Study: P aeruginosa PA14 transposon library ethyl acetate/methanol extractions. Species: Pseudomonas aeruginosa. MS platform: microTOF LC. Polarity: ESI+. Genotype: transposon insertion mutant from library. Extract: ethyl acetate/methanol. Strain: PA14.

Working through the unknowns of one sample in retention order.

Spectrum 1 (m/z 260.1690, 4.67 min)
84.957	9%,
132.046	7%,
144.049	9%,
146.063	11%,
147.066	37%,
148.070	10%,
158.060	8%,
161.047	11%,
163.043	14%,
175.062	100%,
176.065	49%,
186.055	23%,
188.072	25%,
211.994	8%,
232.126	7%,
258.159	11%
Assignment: Likely calcium adduct ion: CaC15H26N+. This scan alone may not settle the call. Confidence 0.68.

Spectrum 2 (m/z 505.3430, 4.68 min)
79.053	8% "C6H7+",
83.088	6%,
108.085	9%,
135.117	53% "C10H15+",
153.128	100% "C10H17O+",
154.146	5%,
171.135	50%,
172.140	5%,
175.118	7%,
189.154	5%,
190.155	5%,
281.189	7%,
288.196	8%,
302.197	5%,
308.161	6%,
311.037	6%,
437.178	6%
Assignment: [M+H]+ of C26H48O9; probably Rha-C10-C10, CCCCCCCC(CC(=O)O)OC(=O)CC(CCCCCCC)OC1OC(C)C(O)C(O)C1O or a near isomer. Confidence 0.79.
Chance of each structure for C26H48O9 [M+H]+: Rha-C10-C10, CCCCCCCC(CC(=O)O)OC(=O)CC(CCCCCCC)OC1OC(C)C(O)C(O)C1O, p=79%; not listed, p=21%

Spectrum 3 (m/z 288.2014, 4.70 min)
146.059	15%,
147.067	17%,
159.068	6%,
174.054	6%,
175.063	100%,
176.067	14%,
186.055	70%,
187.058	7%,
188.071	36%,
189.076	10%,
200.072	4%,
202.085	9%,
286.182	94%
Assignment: Likely calcium adduct ion: CaC17H30N+. Confidence 0.56.

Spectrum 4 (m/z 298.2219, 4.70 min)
145.050	5%,
158.059	6% "C10H8NO+",
159.067	100%,
160.072	18%,
172.075	75% "C11H10NO+",
173.081	27%,
183.067	5%,
184.074	11% "C12H10NO+",
185.082	7%,
186.091	9% "C12H12NO+",
198.089	9%,
210.090	8%,
212.104	4%,
296.200	44%
Assignment: [M+H]+ of C20H27NO; a weak lead is CCCCCCCCC=CCc1cc(=O)c2ccccc2[nH]1 or something close to it. Confidence 0.51.
Chance of each structure for C20H27NO [M+H]+: CCCCCCCCC=CCc1cc(=O)c2ccccc2[nH]1, p=51%; 2-[(E)-dec-1-enyl]-1-methylquinolin-4-one, CCCCCCCCC=Cc1cc(=O)c2ccccc2n1C, p=6%; 2-octyl-1-prop-1-enylquinolin-4-one, CC=Cn1c(CCCCCCCC)cc(=O)c2ccccc21, p=4%; not listed, p=39%

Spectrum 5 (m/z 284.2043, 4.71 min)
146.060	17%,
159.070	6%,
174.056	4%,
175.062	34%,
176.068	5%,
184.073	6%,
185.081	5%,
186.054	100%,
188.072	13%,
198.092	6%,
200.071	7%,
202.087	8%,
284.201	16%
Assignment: Best ion formula, uncertain: C19H26NO+. This scan alone may not settle the call. Some main peaks are unassigned, so the spectrum may be mixed.

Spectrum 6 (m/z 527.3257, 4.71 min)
171.009	15%,
211.124	90%,
212.133	25%,
249.180	15% "C14H26NaO2+",
263.042	17%,
357.185	100% "C16H30NaO7+",
358.178	12%,
381.258	100% "C20H38NaO5+"
Assignment: [M+Na]+ of C26H48O9; a weak lead is Rha-C10-C10, CCCCCCCC(CC(=O)O)OC(=O)CC(CCCCCCC)OC1OC(C)C(O)C(O)C1O or something close to it. This scan alone may not settle the call. Confidence 0.54.
Chance of each structure for C26H48O9 [M+Na]+: Rha-C10-C10, CCCCCCCC(CC(=O)O)OC(=O)CC(CCCCCCC)OC1OC(C)C(O)C(O)C1O, p=54%; CCCCCCCCC(OC(=O)CC(CCCCCCC)OC1OC(C)C(O)C(O)C1O)C(=O)O, p=3%; not listed, p=43%

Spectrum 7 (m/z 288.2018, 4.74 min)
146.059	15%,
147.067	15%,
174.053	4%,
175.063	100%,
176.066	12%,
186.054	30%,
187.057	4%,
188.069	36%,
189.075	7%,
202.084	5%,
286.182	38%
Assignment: Likely magnesium adduct ion: MgC14H29N2ONa+. Confidence 0.58.

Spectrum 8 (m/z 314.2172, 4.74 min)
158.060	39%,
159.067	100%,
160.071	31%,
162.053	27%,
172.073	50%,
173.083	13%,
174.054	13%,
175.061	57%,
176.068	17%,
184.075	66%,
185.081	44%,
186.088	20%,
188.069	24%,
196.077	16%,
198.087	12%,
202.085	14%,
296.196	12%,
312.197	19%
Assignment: Likely calcium adduct ion: CaC17H33NNa+. Confidence 0.66.

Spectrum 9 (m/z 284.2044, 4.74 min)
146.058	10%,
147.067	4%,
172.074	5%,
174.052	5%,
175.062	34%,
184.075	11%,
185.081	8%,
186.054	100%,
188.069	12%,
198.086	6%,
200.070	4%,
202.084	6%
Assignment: Likely calcium adduct ion: CaC13H30N3O+. Confidence 0.91.

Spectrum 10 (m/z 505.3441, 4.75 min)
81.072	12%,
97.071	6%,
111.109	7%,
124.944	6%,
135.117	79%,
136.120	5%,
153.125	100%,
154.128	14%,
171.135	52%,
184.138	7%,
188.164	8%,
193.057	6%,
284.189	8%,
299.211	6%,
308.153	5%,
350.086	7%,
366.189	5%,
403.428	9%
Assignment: Best ion formula, uncertain: C26H49O9+. This scan alone may not settle the call. Some main peaks are unassigned, so the spectrum may be mixed.

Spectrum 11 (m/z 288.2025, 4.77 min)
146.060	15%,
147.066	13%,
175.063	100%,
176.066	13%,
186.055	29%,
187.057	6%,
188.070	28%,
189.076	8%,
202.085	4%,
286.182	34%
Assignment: Likely calcium adduct ion: CaC17H30N+. Confidence 0.56.

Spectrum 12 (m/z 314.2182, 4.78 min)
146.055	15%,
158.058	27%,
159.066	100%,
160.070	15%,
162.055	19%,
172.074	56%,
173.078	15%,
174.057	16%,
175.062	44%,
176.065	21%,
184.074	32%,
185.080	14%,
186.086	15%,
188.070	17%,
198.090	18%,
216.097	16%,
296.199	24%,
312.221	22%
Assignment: Likely calcium adduct ion: CaC17H33NNa+. Confidence 0.66.

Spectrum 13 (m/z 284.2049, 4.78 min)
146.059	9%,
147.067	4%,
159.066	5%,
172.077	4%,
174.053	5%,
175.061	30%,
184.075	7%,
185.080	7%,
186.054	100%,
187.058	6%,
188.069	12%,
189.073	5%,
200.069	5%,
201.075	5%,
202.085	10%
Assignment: Likely calcium adduct ion: CaC13H30N3O+. Confidence 0.91.

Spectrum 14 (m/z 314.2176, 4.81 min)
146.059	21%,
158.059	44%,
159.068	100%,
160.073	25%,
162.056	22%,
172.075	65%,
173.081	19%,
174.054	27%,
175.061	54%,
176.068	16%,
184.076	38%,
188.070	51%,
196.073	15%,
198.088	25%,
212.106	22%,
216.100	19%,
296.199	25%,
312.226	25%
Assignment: Likely calcium adduct ion: CaC17H33NNa+. Confidence 0.66.

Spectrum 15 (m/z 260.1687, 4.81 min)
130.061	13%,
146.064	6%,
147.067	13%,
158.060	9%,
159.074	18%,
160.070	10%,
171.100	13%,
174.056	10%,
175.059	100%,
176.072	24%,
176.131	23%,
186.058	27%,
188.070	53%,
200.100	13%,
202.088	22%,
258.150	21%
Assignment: Likely calcium adduct ion: CaC15H26N+. This scan alone may not settle the call. Confidence 0.63.

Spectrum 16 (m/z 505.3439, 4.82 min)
67.056	7%,
83.087	9% "C6H11+",
87.038	7%,
95.082	7%,
97.063	13% "C6H9O+",
107.087	11% "C8H11+",
108.098	5%,
109.104	10%,
111.114	5%,
135.117	46% "C10H15+",
136.120	8%,
153.126	100% "C10H17O+",
154.126	9%,
171.137	97% "C10H19O2+",
172.144	14%,
448.283	9%,
503.220	6%
Assignment: [M+H]+ of C26H48O9; probably Rha-C10-C10, CCCCCCCC(CC(=O)O)OC(=O)CC(CCCCCCC)OC1OC(C)C(O)C(O)C1O or a near isomer. Confidence 0.79.
Chance of each structure for C26H48O9 [M+H]+: Rha-C10-C10, CCCCCCCC(CC(=O)O)OC(=O)CC(CCCCCCC)OC1OC(C)C(O)C(O)C1O, p=79%; not listed, p=21%

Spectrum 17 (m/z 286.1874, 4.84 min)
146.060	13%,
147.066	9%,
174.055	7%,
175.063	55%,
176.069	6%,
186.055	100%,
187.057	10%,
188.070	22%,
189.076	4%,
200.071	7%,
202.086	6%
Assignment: Likely calcium adduct ion: CaC15H29NNa+. Confidence 0.79.

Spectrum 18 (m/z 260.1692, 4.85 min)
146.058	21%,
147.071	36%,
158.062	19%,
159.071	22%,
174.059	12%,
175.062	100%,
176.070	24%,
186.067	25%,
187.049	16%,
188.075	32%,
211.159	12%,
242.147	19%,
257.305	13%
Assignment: Likely calcium adduct ion: CaC15H26N+. This scan alone may not settle the call. Confidence 0.65.

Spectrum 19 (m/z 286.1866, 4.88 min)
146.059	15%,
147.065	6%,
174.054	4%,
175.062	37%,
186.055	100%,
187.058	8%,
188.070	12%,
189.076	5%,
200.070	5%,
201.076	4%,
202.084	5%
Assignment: Likely calcium adduct ion: CaC17H28N+. Confidence 0.81.

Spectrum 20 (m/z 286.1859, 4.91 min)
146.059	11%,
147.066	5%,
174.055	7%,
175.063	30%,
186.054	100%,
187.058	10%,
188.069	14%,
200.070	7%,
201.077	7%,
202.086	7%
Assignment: Likely calcium adduct ion: CaC17H28N+. Confidence 0.81.

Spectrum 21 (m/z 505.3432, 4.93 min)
79.065	5%,
81.067	5%,
93.073	5%,
97.063	10% "C6H9O+",
101.066	6%,
107.087	12% "C8H11+",
110.109	5%,
135.117	30% "C10H15+",
136.121	4%,
143.109	4%,
153.127	100% "C10H17O+",
154.129	8%,
155.133	7%,
161.128	5%,
171.137	45% "C10H19O2+",
189.155	4%,
484.285	5%
Assignment: [M+H]+ of C26H48O9; probably Rha-C10-C10, CCCCCCCC(CC(=O)O)OC(=O)CC(CCCCCCC)OC1OC(C)C(O)C(O)C1O or a near isomer. Confidence 0.75.
Chance of each structure for C26H48O9 [M+H]+: Rha-C10-C10, CCCCCCCC(CC(=O)O)OC(=O)CC(CCCCCCC)OC1OC(C)C(O)C(O)C1O, p=75%; not listed, p=25%

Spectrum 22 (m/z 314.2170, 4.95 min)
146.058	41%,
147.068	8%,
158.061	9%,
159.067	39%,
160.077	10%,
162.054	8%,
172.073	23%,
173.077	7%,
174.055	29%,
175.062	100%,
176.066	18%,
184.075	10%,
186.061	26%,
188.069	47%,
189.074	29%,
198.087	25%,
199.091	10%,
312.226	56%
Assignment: Likely magnesium adduct ion: MgC16H31N2ONa+. Confidence 0.61.

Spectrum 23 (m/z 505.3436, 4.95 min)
69.070	5% "C5H9+",
83.047	5%,
83.087	14% "C6H11+",
95.089	6%,
97.064	6% "C6H9O+",
108.092	4%,
111.113	8%,
115.087	4%,
121.098	5%,
125.073	6%,
135.119	54%,
136.114	5%,
153.126	100% "C10H17O+",
154.133	35%,
157.156	5%,
171.138	67% "C10H19O2+",
172.138	12%,
245.032	5%
Assignment: [M+H]+ of C26H48O9; probably Rha-C10-C10, CCCCCCCC(CC(=O)O)OC(=O)CC(CCCCCCC)OC1OC(C)C(O)C(O)C1O or a near isomer. Confidence 0.77.
Chance of each structure for C26H48O9 [M+H]+: Rha-C10-C10, CCCCCCCC(CC(=O)O)OC(=O)CC(CCCCCCC)OC1OC(C)C(O)C(O)C1O, p=77%; not listed, p=23%

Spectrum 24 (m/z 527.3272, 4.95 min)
169.039	5%,
187.052	5%,
211.128	53% "C10H20NaO3+",
212.135	9%,
244.165	5%,
245.032	7%,
337.149	7%,
352.106	7%,
357.184	46% "C16H30NaO7+",
358.193	17%,
381.257	100% "C20H38NaO5+",
382.257	21%,
525.292	5%
Assignment: [M+Na]+ of C26H48O9; probably Rha-C10-C10, CCCCCCCC(CC(=O)O)OC(=O)CC(CCCCCCC)OC1OC(C)C(O)C(O)C1O or a near isomer. Confidence 0.78.
Chance of each structure for C26H48O9 [M+Na]+: Rha-C10-C10, CCCCCCCC(CC(=O)O)OC(=O)CC(CCCCCCC)OC1OC(C)C(O)C(O)C1O, p=78%; not listed, p=22%

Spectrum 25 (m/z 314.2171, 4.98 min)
146.059	35% "C9H8NO+",
147.067	9%,
159.067	49%,
160.074	8% "C10H10NO+",
162.051	14%,
172.075	23% "C11H10NO+",
174.055	22% "C10H8NO2+",
175.062	100%,
176.065	28%,
183.068	7%,
184.076	19% "C12H10NO+",
186.073	11%,
188.069	61% "C11H10NO2+",
189.076	20%,
198.090	17% "C13H12NO+",
202.088	13% "C12H12NO2+",
298.214	7%,
312.227	38%
Assignment: Likely formula C20H27NO2 ([M+H]+, ion C20H28NO2+). Confidence 0.70.
Chance of each structure for C20H27NO2 [M+H]+: 1-hydroxy-2-[(Z)-undec-4-enyl]quinolin-4-one, CCCCCCC=CCCCc1cc(=O)c2ccccc2n1O, p=7%; 1-methoxy-3-methyl-2-[(E)-non-2-enyl]quinolin-4-one, CCCCCCC=CCc1c(C)c(=O)c2ccccc2n1OC, p=5%; not listed, p=88%
